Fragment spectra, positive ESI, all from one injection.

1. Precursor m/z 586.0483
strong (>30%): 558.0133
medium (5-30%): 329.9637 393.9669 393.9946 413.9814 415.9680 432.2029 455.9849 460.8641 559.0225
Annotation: Reads as inorganic or metal-containing ion. Estimated probability 0.65. Retention 0.2 min.

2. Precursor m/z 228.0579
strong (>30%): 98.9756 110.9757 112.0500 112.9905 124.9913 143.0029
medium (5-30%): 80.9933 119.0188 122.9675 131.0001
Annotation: By mass alone: 112.0500 C4H6N3O+. No formula scored well. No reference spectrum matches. Retention 0.3 min.

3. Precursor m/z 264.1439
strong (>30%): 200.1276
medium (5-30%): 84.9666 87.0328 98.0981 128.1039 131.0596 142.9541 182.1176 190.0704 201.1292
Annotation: Tentative composition C11H22NO6+. Much of the strong signal is not assigned to this ion. Retention 0.7 min.

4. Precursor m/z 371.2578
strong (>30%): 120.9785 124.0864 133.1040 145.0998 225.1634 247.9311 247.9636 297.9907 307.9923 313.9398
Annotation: Tentative composition C24H35O3+. Much of the strong signal is not assigned to this ion. Retention 4.5 min.

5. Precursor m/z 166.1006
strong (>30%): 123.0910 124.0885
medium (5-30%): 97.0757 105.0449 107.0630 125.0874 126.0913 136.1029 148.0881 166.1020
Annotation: No formula scored well. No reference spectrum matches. Retention 11.0 min.

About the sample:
Sample origin: Rattus norvegicus
MS platform: maXis
Preparation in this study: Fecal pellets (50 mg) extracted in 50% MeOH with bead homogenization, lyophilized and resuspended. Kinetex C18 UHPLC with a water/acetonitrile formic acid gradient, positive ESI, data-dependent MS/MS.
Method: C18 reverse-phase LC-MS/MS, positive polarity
Material: feces
Project: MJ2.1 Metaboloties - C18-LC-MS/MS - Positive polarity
